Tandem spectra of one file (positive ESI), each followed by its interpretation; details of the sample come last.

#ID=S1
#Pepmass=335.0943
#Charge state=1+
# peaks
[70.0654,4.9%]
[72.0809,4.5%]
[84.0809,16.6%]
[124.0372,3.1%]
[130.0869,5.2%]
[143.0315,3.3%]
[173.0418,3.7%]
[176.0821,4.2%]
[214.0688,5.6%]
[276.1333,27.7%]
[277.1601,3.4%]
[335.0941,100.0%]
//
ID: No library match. Formula: undetermined. Precursor loses C6H10O5 to 173.0418. Low-mass fragments fit 84.0809 C5H10N+, 72.0809 C4H10N+, 70.0654 C4H8N+. Often a marker: 84.0809 (lysine or pipecolate immonium), 70.0654 (proline immonium); isomers are possible. Retention time: 20 s.

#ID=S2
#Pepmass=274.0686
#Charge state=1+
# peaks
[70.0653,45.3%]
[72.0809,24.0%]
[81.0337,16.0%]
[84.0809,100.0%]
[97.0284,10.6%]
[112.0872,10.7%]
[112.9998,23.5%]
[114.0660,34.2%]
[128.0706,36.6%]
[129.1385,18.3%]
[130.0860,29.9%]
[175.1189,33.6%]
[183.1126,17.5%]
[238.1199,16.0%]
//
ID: Tentatively Methyl 2-acetamido-2-deoxy-glucopyranoside, COC1OC(CO)C(O)C(O)C1NC(C)=O or a related isomer (C9H17NO6, [M+K]+). Another ion of the same compound would help confirm this. Retention time: 20 s.
Peak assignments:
  m/z 70.0653 C4H8N+
  m/z 72.0809 C4H10N+
  m/z 81.0337 C5H5O+
  m/z 84.0809 C5H10N+
  m/z 97.0284 C5H5O2+
  m/z 112.9998 C3H6KO2+
  m/z 128.0706 C6H10NO2+
  m/z 130.0860 C6H12NO2+

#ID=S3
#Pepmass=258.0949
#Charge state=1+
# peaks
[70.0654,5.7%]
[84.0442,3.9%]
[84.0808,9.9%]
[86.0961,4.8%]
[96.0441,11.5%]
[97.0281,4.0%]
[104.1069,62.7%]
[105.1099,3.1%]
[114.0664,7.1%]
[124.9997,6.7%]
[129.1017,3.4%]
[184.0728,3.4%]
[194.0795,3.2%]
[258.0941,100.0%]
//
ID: Tentatively Methyl 2-acetamido-2-deoxy-glucopyranoside, COC1OC(CO)C(O)C(O)C1NC(C)=O or a related isomer (C9H17NO6, [M+Na]+). Another ion of the same compound would help confirm this. Retention time: 20 s.
Peak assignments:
  m/z 70.0654 C4H8N+
  m/z 84.0442 C4H6NO+
  m/z 84.0808 C5H10N+
  m/z 86.0961 C5H12N+
  m/z 96.0441 C5H6NO+
  m/z 97.0281 C5H5O2+
  m/z 104.1069 C5H14NO+
  m/z 194.0795 C8H13NNaO3+ (loss of CH2O2 + H2O)
  m/z 258.0941 C9H17NNaO6+ precursor

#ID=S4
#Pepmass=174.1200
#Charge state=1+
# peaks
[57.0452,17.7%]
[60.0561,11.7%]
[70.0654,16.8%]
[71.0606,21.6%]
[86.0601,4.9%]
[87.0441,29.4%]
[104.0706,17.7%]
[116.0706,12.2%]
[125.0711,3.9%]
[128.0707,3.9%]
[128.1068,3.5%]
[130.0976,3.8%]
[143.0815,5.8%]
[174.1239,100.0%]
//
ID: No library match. Formula: undetermined. Retention time: 22 s.

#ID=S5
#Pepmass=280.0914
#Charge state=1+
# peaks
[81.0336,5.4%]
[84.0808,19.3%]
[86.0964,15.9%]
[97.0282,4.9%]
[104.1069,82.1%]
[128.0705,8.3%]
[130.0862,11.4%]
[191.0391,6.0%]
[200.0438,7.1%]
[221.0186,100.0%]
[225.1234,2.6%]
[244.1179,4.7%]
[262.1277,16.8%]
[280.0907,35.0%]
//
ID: [M+Na]+ of C8H20NO6P, probably Glycero-3-phosphocholine, C[N+](C)(C)CCOP(=O)([O-])OCC(O)CO. Retention time: 19 s.
Structure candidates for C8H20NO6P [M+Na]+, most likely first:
  Glycero-3-phosphocholine, C[N+](C)(C)CCOP(=O)([O-])OCC(O)CO: 82%
  none of these: 18%
Peak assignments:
  m/z 81.0336 C5H5O+
  m/z 84.0808 C5H10N+
  m/z 86.0964 C5H12N+
  m/z 97.0282 C5H5O2+
  m/z 104.1069 C5H14NO+ choline
  m/z 128.0705 C6H10NO2+
  m/z 130.0862 C6H12NO2+
  m/z 221.0186 C5H11NaO6P+ (*CCOP(=O)([O-])OCC(O)CO)
  m/z 280.0907 C8H20NNaO6P+ precursor

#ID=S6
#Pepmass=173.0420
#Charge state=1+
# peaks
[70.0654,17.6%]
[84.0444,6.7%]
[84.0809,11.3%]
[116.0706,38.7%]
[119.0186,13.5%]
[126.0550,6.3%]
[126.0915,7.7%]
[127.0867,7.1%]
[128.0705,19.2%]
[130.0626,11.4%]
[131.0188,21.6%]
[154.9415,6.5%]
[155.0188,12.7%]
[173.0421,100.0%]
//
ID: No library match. Formula: undetermined. Retention time: 18 s.

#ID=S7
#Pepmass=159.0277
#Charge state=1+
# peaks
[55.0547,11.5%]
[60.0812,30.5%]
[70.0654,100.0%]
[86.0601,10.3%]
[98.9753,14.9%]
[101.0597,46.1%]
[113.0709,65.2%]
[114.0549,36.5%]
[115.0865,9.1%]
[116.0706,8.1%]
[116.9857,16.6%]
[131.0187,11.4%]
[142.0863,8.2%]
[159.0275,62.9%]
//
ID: Ion formula probably C5H4N4NaO+. Possibly formed in the source. Much of the strong signal is not assigned to this ion. Retention time: 20 s.

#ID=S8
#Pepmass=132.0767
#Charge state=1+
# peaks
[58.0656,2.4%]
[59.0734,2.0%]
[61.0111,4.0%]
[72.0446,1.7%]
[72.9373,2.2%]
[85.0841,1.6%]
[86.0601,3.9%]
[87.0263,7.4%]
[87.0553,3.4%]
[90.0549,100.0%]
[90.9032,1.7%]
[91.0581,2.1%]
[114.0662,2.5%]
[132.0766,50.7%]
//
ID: [M+H]+ of C4H9N3O2, probably Creatine, CN(CC(=O)O)C(=N)N. Class: Carboxylic acids and derivatives. Retention time: 18 s.
Structure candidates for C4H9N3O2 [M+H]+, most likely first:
  Creatine, CN(CC(=O)O)C(=N)N: 83%
  none of these: 17%
Peak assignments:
  m/z 90.0549 C3H8NO2+ (loss of CH2N2)
  m/z 132.0766 C4H10N3O2+ precursor

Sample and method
Source: Rattus
Acquired on: Q Exactive
Preparation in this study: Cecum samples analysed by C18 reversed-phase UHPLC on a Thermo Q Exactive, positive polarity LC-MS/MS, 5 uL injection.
Material: cecum
Method: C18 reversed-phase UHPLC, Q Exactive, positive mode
Dataset: SEED - Rat Cecum
Accession: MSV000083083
